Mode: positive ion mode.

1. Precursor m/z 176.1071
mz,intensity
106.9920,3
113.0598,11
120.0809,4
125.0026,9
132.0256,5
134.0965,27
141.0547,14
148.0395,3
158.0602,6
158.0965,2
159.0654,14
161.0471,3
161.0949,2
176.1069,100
The ion is C11H14NO+. Retention time: 109 s.

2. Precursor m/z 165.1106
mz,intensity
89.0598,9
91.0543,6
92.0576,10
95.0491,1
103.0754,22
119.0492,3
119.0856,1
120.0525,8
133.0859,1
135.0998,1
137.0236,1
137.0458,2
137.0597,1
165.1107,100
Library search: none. No formula scored well. Neutral losses: C2H7N to 120.0525. Fragments with one fitting formula: 103.0754 C5H11O2+, 89.0598 C4H9O2+. Retention time: 109 s.

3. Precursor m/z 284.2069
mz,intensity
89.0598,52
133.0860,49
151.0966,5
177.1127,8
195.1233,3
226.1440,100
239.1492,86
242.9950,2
Ion formula probably C12H30NO6+. Retention time: 114 s.
Chance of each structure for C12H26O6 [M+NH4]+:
3,6,9,12,15-Pentaoxaheptadecan-1-ol, CCOCCOCCOCCOCCOCCO (16%)
something else (84%)
Fragment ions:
239.1492 = C10H23O6+ (C2H7N lost)
151.0966 = C6H15O4+
89.0598 = C4H9O2+

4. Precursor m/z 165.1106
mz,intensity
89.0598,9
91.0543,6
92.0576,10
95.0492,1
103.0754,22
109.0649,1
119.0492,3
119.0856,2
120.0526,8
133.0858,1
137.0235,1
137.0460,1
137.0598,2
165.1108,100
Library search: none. No formula scored well. Neutral losses: C2H7N to 120.0526. Fragments with one fitting formula: 103.0754 C5H11O2+, 89.0598 C4H9O2+. Retention time: 115 s.

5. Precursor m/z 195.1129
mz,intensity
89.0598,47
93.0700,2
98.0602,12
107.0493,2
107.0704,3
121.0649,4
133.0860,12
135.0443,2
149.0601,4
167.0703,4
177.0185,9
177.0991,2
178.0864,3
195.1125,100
Ion C10H15N2O2+, likely [M+H]+ of C10H14N2O2; structure open. Retention time: 117 s.
Fragment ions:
195.1125 = C10H15N2O2+ (precursor)
178.0864 = C10H12NO2+ (NH3 lost)
149.0601 = C9H9O2+ (CH6N2 lost)
135.0443 = C8H7O2+ (C2H8N2 lost)
121.0649 = C8H9O+ (C2H6N2O lost)
107.0493 = C7H7O+ (C3H8N2O lost)
98.0602 = C5H8NO+ (C5H7NO lost)
93.0700 = C7H9+

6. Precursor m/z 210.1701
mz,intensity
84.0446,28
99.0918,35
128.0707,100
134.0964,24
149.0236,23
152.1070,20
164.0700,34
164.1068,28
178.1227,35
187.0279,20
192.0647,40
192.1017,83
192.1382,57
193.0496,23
The ion is C9H24NO4+. This scan alone may not settle the call. Retention time: 117 s.

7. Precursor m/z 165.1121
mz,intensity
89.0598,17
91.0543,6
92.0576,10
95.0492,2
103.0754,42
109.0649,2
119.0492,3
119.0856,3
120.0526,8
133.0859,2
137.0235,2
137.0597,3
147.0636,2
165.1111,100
Tentatively Triethylene glycol monomethyl ether, COCCOCCOCCO or a related isomer (C7H16O4, [M+H]+). Retention time: 118 s.
Chance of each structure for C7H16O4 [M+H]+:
Triethylene glycol monomethyl ether, COCCOCCOCCO (25%)
something else (75%)
Fragment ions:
165.1111 = C7H17O4+ (precursor)
103.0754 = C5H11O2+ (C2H6O2 lost)
89.0598 = C4H9O2+ (C3H8O2 lost)

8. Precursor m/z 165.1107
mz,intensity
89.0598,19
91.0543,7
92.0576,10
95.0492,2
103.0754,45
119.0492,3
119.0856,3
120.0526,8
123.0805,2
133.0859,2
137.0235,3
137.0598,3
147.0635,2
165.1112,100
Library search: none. No formula scored well. Neutral losses: C2H7N to 120.0526. Fragments with one fitting formula: 103.0754 C5H11O2+, 89.0598 C4H9O2+. Retention time: 118 s.

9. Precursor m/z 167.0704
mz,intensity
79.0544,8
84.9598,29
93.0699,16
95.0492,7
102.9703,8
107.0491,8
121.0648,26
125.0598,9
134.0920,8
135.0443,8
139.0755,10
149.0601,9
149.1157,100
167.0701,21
Ion C9H11O3+, likely [M+H]+ of C9H10O3; structure open. Some main peaks are unassigned, so the spectrum may be mixed. Retention time: 123 s.

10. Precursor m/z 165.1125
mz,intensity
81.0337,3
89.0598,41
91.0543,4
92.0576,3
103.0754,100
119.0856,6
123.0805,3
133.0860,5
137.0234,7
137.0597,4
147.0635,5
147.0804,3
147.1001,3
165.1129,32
[M+H]+ of C7H16O4, probably Triethylene glycol monomethyl ether, COCCOCCOCCO. Retention time: 124 s.
Chance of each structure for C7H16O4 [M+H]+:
Triethylene glycol monomethyl ether, COCCOCCOCCO (72%)
something else (28%)
Fragment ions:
165.1129 = C7H17O4+ (precursor)
103.0754 = C5H11O2+ (C2H6O2 lost)
89.0598 = C4H9O2+ (C3H8O2 lost)

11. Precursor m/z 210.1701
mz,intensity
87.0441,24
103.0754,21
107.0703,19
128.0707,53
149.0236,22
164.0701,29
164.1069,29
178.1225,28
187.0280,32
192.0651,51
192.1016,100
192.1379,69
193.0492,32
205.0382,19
The ion is C9H24NO4+. This scan alone may not settle the call. Retention time: 124 s.

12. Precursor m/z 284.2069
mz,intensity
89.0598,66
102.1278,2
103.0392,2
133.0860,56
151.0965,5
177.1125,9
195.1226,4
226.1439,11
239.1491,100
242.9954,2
[M+NH4]+ of C12H26O6; best candidate, uncertain: 3,6,9,12,15-Pentaoxaheptadecan-1-ol, CCOCCOCCOCCOCCOCCO. Retention time: 126 s.
Chance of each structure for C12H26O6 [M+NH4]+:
3,6,9,12,15-Pentaoxaheptadecan-1-ol, CCOCCOCCOCCOCCOCCO (54%)
something else (46%)
Fragment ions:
239.1491 = C10H23O6+ (C2H7N lost)
151.0965 = C6H15O4+
89.0598 = C4H9O2+

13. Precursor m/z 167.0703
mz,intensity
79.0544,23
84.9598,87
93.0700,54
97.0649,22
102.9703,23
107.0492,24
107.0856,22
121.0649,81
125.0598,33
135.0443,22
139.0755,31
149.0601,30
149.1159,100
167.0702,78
Ion C9H11O3+, likely [M+H]+ of C9H10O3; structure open. Retention time: 129 s.
Fragment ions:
167.0702 = C9H11O3+ (precursor)
149.0601 = C9H9O2+ (H2O lost)
139.0755 = C8H11O2+ (CO lost)
135.0443 = C8H7O2+ (CH4O lost)
125.0598 = C7H9O2+ (C2H2O lost)
121.0649 = C8H9O+ (CH2O2 lost)
107.0492 = C7H7O+ (C2H4O2 lost)
97.0649 = C6H9O+ (C3H2O2 lost)
93.0700 = C7H9+ (C2H2O3 lost)
79.0544 = C6H7+ (C3H4O3 lost)

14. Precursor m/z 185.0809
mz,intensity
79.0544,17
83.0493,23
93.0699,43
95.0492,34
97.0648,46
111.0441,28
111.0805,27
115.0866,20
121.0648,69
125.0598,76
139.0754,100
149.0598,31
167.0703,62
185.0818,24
Ion C9H13O4+, likely [M+H]+ of C9H12O4; structure open. Retention time: 131 s.
Fragment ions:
185.0818 = C9H13O4+ (precursor)
167.0703 = C9H11O3+ (H2O lost)
149.0598 = C9H9O2+ (2 H2O lost)
139.0754 = C8H11O2+ (CH2O2 lost)
125.0598 = C7H9O2+ (C2H4O2 lost)
121.0648 = C8H9O+ (CH2O2 + H2O lost)
111.0805 = C7H11O+ (C2H2O3 lost)
111.0441 = C6H7O2+ (C3H6O2 lost)
97.0648 = C6H9O+ (C3H4O3 lost)
95.0492 = C6H7O+ (C3H6O3 lost)
93.0699 = C7H9+ (C2H4O4 lost)
83.0493 = C5H7O+
79.0544 = C6H7+

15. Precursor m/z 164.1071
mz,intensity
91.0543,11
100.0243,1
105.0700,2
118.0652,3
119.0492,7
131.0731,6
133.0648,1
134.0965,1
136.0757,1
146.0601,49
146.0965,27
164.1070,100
Ion C10H14NO+, likely [M+H]+ of C10H13NO; structure open. Retention time: 132 s.
Chance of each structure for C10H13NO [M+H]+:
Methcathinone, CNC(C)C(=O)c1ccccc1 (34%)
something else (66%)
Fragment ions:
164.1070 = C10H14NO+ (precursor)
146.0965 = C10H12N+ (H2O lost)
131.0731 = C9H9N+•
119.0492 = C8H7O+ (C2H7N lost)
118.0652 = C8H8N+ (C2H6O lost)
91.0543 = C7H7+ (C3H7NO lost)

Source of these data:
Source given for the study: environmental samples
Acquired on: Q Exactive
Material: aerosol filter extract
Study: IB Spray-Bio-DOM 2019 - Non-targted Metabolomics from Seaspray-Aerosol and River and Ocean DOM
